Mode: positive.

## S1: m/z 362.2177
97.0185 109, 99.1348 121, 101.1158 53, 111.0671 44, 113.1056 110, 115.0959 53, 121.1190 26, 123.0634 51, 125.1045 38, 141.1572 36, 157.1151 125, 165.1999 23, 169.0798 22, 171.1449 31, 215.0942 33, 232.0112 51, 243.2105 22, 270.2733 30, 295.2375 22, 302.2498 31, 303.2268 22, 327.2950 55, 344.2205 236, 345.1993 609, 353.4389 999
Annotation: Ion formula C17H32NO7+; adduct and structure open. A better scan would help confirm this. Retention 985 s.

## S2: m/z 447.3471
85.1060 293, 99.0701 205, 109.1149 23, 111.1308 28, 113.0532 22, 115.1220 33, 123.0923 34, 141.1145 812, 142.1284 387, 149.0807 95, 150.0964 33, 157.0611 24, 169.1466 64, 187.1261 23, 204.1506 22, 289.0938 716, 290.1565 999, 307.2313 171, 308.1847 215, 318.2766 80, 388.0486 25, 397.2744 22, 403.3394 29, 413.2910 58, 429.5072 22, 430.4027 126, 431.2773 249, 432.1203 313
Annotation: Best ion formula, uncertain: C28H47O4+. Much of the strong signal is not assigned to this ion. Retention 988 s.

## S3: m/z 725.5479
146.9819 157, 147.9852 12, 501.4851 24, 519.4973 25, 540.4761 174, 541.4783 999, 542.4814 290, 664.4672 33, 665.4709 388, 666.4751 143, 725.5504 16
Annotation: Probably SM 34:2;O2, C39H77N2O6P, as [M+Na]+. The selected precursor is its M+2 isotope peak. Estimated probability 0.82. Retention 988 s.

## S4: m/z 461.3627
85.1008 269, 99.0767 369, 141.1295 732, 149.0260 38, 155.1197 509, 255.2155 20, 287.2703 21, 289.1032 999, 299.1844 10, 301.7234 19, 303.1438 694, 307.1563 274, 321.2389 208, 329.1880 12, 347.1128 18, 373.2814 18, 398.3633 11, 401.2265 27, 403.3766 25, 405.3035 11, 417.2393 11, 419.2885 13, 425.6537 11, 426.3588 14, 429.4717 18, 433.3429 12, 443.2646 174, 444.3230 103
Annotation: Ion formula C29H49O4+; adduct and structure open. A better scan would help confirm this. Much of the strong signal is not assigned to this ion. Retention 994 s.

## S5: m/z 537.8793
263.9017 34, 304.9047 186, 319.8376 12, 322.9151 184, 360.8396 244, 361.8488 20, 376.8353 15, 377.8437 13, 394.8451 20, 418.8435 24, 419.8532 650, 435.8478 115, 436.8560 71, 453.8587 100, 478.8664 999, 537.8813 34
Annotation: Likely inorganic or metal-containing ion. Estimated probability 0.80. Retention 1000 s.

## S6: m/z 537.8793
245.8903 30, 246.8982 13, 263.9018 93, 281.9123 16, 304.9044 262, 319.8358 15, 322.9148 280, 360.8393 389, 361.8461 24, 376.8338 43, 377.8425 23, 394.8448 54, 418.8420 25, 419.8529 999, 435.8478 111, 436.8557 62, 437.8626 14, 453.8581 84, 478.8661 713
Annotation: Likely inorganic or metal-containing ion. Estimated probability 0.80. Retention 1011 s.

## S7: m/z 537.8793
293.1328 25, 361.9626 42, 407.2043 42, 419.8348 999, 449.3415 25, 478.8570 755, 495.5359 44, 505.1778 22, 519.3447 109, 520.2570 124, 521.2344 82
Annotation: Likely inorganic or metal-containing ion. A better scan would help confirm this. Estimated probability 0.78. Retention 1011 s.

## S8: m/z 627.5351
91.0541 175 C7H7+, 93.0698 115 C7H9+, 95.0854 295 C7H11+, 97.1011 102 C7H13+, 105.0699 162 C8H9+, 107.0856 75 C8H11+, 109.1012 176 C8H13+, 111.1168 54 C8H15+, 117.0700 67 C9H9+, 119.0856 227 C9H11+, 121.1013 81 C9H13+, 123.1170 104 C9H15+, 131.0858 92 C10H11+, 133.1014 174 C10H13+, 135.1170 40, 137.1329 43 C10H17+, 145.1014 55 C11H13+, 147.1171 78 C11H15+, 157.1015 48 C12H13+, 161.1327 53 C12H17+, 171.1170 55 C13H15+, 175.1485 43 C13H19+, 203.1799 191 C15H23+, 267.2688 60 C18H35O+, 269.2269 62 C20H29+, 341.3058 999 C21H41O3+, 395.3162 99 C24H43O4+, 627.5356 372 precursor
Annotation: Best ion formula, uncertain: C41H71O4+. Retention 1013 s.

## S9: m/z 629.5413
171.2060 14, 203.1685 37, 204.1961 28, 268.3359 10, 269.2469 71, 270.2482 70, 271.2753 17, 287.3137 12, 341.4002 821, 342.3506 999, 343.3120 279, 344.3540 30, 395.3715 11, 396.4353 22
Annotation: Best ion formula, uncertain: C41H71O4+. The selected precursor is its M+2 isotope peak. Retention 1023 s.

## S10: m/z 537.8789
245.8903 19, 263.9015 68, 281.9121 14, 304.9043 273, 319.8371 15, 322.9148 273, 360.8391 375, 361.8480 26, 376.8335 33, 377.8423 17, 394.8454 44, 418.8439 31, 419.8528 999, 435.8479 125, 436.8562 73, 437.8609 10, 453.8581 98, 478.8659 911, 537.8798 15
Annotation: Likely inorganic or metal-containing ion. Estimated probability 0.80. Retention 1023 s.

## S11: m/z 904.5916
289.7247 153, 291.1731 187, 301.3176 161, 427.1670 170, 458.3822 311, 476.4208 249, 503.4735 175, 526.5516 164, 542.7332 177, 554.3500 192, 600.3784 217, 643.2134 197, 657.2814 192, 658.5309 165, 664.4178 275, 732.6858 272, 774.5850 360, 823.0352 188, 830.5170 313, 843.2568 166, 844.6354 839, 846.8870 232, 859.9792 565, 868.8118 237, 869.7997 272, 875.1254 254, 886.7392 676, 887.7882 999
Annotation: Best ion formula, uncertain: C47H87NO13P+. Retention 1026 s.

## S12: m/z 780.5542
184.0389 999 C11H6NO2+, 494.4078 15, 526.3738 10, 595.5370 12, 596.5368 64, 597.5799 32, 719.7005 76, 720.5739 571, 721.5507 224 C43H78O6P+ loss of CHNO2
Annotation: C44H79NO8P+; most likely C44H78NO8P as [M+H]+. No structure assigned. Class: Glycerophospholipids. Estimated probability 0.90. Retention 1027 s.

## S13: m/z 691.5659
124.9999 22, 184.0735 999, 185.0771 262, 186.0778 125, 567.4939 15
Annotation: Likely inorganic or metal-containing ion. A better scan would help confirm this. Estimated probability 0.74. Retention 1031 s.

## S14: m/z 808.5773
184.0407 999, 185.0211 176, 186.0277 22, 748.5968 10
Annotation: Best ion formula, uncertain: C46H81NO8P+. The selected precursor is its M+2 isotope peak. Retention 1040 s.

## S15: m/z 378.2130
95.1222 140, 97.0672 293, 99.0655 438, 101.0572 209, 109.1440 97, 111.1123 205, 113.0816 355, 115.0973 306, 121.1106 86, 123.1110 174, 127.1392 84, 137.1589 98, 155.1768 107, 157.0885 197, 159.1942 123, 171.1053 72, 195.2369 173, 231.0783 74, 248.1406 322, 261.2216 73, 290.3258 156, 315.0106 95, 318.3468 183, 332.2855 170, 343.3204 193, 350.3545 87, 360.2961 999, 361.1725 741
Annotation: Small ions: 115.0973 C4H11N4+, 113.0816 C4H9N4+. Formula: undetermined. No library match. Retention 1040 s.

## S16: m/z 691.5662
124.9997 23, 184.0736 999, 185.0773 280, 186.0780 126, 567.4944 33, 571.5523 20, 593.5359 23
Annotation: Best ion formula, uncertain: C38H78N2O6P+. The selected precursor is its M+2 isotope peak. Estimated probability 0.53. Retention 1041 s.

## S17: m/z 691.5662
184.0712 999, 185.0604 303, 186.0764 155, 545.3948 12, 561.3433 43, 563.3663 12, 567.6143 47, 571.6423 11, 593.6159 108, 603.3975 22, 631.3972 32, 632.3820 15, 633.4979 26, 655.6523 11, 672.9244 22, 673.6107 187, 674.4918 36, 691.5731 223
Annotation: Best ion formula, uncertain: C38H78N2O6P+. The selected precursor is its M+2 isotope peak. Retention 1042 s.

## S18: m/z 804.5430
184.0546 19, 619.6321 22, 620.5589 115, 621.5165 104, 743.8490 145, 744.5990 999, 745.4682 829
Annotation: Best ion formula, uncertain: C44H78NNaO8P+. The selected precursor is its M+2 isotope peak. Retention 1054 s.

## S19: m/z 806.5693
184.0362 999 C4H11NO5P+, 520.4055 13, 526.4282 11, 622.5162 54 C34H73NO6P+ loss of C12H8O2, 623.6047 26, 745.5120 46, 746.5045 468, 747.5021 165
Annotation: A weak lead: PC 38:6, C46H80NO8P, [M+H]+. A better scan would help confirm this. Estimated probability 0.67. Retention 1056 s.

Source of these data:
Mass spectrometer: LTQ Velos ETD
Run type: pooled QC
Method: LC-MS/MS lipidomics positive mode
Data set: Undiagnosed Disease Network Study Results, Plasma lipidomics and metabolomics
